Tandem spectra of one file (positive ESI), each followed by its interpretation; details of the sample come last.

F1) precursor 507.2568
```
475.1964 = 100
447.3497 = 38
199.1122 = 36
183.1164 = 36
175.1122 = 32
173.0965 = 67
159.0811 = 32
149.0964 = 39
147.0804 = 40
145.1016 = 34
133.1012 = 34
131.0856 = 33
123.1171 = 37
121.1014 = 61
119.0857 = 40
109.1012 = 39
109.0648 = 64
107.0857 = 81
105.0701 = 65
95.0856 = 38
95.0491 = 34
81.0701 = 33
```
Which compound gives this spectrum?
Small ions: 133.1012 C10H13+, 131.0856 C10H11+, 123.1171 C9H15+, 121.1014 C9H13+, 119.0857 C9H11+, 109.1012 C8H13+, 107.0857 C8H11+, 105.0701 C8H9+, 95.0856 C7H11+, 81.0701 C6H9+. RT 9.3 min.

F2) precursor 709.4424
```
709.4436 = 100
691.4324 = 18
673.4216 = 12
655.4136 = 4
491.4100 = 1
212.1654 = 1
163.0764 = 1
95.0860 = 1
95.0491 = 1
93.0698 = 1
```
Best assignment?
Small ions: 93.0698 C7H9+. RT 8.7 min.

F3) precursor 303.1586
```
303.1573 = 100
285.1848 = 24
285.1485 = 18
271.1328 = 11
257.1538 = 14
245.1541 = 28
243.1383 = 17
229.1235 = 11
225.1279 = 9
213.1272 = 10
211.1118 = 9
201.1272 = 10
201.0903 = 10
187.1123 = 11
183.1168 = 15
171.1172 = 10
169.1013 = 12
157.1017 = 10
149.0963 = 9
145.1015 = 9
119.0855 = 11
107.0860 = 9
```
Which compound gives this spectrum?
Small ions: 171.1172 C13H15+, 169.1013 C13H13+, 119.0855 C9H11+, 107.0860 C8H11+. RT 9.2 min.

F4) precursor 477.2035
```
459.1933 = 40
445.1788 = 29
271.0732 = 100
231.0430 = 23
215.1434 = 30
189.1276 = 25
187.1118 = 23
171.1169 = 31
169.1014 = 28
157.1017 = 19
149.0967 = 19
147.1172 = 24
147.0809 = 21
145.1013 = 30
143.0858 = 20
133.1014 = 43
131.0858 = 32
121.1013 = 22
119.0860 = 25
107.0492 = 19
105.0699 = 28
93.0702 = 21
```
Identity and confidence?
Small ions: 171.1169 C13H15+, 169.1014 C13H13+, 149.0967 C10H13O+, 147.1172 C11H15+, 143.0858 C11H11+, 133.1014 C10H13+, 131.0858 C10H11+, 121.1013 C9H13+, 119.0860 C9H11+, 105.0699 C8H9+, 93.0702 C7H9+. RT 8.9 min.

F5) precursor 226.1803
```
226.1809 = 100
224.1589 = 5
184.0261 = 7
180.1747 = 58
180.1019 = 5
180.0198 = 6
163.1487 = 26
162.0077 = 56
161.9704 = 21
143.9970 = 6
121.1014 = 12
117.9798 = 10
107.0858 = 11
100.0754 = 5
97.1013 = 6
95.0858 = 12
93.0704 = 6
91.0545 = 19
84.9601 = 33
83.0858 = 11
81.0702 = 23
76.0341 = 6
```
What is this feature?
Small ions: 163.1487 C12H19+, 121.1014 C9H13+, 107.0858 C8H11+, 97.1013 C7H13+, 95.0858 C7H11+, 93.0704 C7H9+, 83.0858 C6H11+, 81.0702 C6H9+. RT 9.1 min.

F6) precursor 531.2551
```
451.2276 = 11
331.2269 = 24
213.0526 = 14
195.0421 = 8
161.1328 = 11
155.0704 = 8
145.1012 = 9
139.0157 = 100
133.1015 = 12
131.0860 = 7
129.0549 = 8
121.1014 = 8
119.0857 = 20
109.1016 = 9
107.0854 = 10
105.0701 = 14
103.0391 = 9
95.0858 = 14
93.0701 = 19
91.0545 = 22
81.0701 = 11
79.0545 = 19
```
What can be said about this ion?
Small ions: 161.1328 C12H17+, 133.1015 C10H13+, 131.0860 C10H11+, 121.1014 C9H13+, 119.0857 C9H11+, 109.1016 C8H13+, 107.0854 C8H11+, 105.0701 C8H9+, 103.0391 C4H7O3+, 95.0858 C7H11+, 93.0701 C7H9+, 91.0545 C7H7+, 81.0701 C6H9+, 79.0545 C6H7+. RT 9.4 min.

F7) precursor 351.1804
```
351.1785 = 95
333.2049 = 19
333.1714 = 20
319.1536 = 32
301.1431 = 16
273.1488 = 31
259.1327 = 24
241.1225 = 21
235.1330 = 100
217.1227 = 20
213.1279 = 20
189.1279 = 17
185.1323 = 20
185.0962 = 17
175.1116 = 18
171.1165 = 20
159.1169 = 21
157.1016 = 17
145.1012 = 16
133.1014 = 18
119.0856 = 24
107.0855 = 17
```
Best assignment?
Small ions: 171.1165 C13H15+, 159.1169 C12H15+, 133.1014 C10H13+, 119.0856 C9H11+, 107.0855 C8H11+. RT 9.2 min.

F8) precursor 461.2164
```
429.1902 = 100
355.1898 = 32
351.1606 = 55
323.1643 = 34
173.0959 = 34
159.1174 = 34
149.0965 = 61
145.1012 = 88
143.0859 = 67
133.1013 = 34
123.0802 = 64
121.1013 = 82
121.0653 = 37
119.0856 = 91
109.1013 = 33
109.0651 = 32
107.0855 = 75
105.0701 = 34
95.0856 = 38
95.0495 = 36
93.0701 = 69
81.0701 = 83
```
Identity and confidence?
Small ions: 159.1174 C12H15+, 149.0965 C10H13O+, 143.0859 C11H11+, 133.1013 C10H13+, 121.1013 C9H13+, 121.0653 C8H9O+, 119.0856 C9H11+, 109.1013 C8H13+, 109.0651 C7H9O+, 107.0855 C8H11+, 105.0701 C8H9+, 95.0856 C7H11+, 95.0495 C6H7O+, 93.0701 C7H9+, 81.0701 C6H9+. RT 9.0 min.

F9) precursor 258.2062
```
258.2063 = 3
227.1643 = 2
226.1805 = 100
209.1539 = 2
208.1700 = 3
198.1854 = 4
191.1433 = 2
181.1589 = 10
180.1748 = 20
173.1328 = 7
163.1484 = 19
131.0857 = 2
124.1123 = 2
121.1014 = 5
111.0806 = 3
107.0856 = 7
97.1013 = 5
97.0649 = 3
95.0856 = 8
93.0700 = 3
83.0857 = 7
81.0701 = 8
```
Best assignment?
Small ions: 97.1013 C7H13+, 95.0856 C7H11+, 83.0857 C6H11+, 81.0701 C6H9+. RT 9.1 min.

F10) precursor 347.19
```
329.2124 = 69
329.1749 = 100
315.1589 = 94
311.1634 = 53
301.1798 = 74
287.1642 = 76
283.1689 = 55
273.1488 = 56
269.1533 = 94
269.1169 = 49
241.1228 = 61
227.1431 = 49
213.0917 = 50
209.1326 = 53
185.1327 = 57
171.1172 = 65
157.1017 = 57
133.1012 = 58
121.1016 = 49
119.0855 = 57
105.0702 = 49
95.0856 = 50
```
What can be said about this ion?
Reads as calcium adduct ion (CaC16H34NO2Cl+). (p = 0.62). RT 9.3 min.

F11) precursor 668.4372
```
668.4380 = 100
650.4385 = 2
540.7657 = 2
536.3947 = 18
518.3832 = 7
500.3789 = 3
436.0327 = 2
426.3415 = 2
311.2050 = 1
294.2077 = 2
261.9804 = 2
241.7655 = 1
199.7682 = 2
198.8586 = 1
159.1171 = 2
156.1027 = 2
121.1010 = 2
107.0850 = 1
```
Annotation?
Small ions: 159.1171 C12H15+, 156.1027 C8H14NO2+, 121.1010 C9H13+, 107.0850 C8H11+. RT 9.2 min.

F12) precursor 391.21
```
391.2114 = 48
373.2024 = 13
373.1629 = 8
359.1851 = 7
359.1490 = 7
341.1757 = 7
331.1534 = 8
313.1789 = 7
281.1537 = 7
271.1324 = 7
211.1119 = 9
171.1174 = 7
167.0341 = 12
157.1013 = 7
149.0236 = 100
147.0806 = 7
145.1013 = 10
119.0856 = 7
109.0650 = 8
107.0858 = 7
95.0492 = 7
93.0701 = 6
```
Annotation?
Small ions: 171.1174 C13H15+, 119.0856 C9H11+, 107.0858 C8H11+, 93.0701 C7H9+. RT 9.0 min.

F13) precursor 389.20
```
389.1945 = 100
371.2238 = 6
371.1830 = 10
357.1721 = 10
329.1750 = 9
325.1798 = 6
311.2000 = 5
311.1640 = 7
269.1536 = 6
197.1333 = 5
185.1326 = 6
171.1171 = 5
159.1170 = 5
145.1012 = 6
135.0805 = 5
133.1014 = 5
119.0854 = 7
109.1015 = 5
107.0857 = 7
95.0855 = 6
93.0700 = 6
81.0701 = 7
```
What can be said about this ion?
Reads as calcium adduct ion (CaC18H36NO3Cl+). (p = 0.50). RT 9.3 min.

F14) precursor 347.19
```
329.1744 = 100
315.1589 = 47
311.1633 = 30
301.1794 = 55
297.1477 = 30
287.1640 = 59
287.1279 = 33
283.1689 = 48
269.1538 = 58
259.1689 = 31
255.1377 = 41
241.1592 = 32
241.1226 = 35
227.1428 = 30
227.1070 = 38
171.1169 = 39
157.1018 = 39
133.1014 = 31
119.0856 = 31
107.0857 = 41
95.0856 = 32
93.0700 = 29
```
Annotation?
Reads as calcium adduct ion (CaC16H34NO2Cl+). (p = 0.62). RT 8.9 min.

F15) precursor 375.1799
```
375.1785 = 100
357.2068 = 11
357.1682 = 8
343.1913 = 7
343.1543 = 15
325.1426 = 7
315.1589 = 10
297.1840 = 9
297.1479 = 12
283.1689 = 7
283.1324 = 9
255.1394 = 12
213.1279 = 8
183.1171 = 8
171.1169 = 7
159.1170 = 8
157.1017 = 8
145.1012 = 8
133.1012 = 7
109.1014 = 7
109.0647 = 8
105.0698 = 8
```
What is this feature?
Small ions: 171.1169 C13H15+, 159.1170 C12H15+, 133.1012 C10H13+, 109.1014 C8H13+, 105.0698 C8H9+. RT 9.2 min.

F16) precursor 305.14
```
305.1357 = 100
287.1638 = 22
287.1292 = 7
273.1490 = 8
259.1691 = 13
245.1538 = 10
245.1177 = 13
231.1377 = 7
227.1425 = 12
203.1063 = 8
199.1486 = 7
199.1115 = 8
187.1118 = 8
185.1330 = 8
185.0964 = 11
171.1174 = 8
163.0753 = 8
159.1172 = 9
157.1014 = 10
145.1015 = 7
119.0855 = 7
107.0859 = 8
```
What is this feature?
Small ions: 171.1174 C13H15+, 159.1172 C12H15+, 119.0855 C9H11+, 107.0859 C8H11+. RT 8.6 min.

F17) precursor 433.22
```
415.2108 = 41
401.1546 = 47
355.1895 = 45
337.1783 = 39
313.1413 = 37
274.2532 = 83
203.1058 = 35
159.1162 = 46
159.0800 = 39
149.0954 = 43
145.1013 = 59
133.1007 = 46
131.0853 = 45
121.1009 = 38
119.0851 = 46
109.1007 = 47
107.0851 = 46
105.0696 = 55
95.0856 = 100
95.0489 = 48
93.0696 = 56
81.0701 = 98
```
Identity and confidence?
Small ions: 159.1162 C12H15+, 133.1007 C10H13+, 131.0853 C10H11+, 121.1009 C9H13+, 119.0851 C9H11+, 109.1007 C8H13+, 107.0851 C8H11+, 105.0696 C8H9+, 95.0856 C7H11+, 93.0696 C7H9+, 81.0701 C6H9+. RT 8.7 min.

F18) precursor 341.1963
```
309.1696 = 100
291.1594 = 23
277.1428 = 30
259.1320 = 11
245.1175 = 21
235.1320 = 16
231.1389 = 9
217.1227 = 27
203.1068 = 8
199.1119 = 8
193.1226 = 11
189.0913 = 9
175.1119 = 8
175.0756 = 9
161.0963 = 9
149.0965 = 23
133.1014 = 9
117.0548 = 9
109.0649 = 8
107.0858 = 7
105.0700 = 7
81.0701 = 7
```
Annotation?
Small ions: 149.0965 C10H13O+, 133.1014 C10H13+, 117.0548 C5H9O3+, 107.0858 C8H11+, 105.0700 C8H9+, 81.0701 C6H9+. RT 9.1 min.

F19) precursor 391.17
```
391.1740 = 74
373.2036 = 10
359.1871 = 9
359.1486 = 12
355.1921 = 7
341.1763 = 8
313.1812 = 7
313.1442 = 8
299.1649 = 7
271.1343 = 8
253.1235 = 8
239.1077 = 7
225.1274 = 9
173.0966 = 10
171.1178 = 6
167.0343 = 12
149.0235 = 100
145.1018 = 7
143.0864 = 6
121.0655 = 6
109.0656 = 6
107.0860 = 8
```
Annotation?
Small ions: 171.1178 C13H15+, 143.0864 C11H11+, 121.0655 C8H9O+, 109.0656 C7H9O+, 107.0860 C8H11+. RT 8.8 min.

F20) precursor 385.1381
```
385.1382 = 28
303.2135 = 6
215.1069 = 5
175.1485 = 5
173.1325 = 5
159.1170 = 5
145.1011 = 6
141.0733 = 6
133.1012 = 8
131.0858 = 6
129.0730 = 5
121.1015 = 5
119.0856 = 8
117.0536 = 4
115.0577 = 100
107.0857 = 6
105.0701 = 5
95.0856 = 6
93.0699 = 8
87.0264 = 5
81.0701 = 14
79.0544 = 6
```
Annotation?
Small ions: 173.1325 C13H17+, 133.1012 C10H13+, 131.0858 C10H11+, 119.0856 C9H11+, 107.0857 C8H11+, 95.0856 C7H11+, 93.0699 C7H9+, 81.0701 C6H9+, 79.0544 C6H7+. RT 8.8 min.

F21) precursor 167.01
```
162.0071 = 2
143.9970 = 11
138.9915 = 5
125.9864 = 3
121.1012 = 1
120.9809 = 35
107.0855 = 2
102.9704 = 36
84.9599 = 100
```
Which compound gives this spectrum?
Reads as calcium adduct ion (CaC3H8N2O2Na+). (p = 0.86). RT 8.9 min.

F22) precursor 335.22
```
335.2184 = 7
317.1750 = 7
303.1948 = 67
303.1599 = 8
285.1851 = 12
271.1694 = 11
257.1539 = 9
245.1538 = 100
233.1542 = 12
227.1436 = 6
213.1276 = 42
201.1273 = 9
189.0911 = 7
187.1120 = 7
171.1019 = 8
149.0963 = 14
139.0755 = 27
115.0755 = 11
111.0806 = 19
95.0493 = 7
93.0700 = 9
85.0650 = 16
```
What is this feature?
Small ions: 93.0700 C7H9+. RT 9.2 min.

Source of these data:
Source given for the study: environmental samples
MS platform: Q Exactive
Method: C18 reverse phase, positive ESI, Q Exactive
Latitude and longitude as deposited: 34.85 N, 121.45 W
Material: seawater dissolved organic matter
Extract: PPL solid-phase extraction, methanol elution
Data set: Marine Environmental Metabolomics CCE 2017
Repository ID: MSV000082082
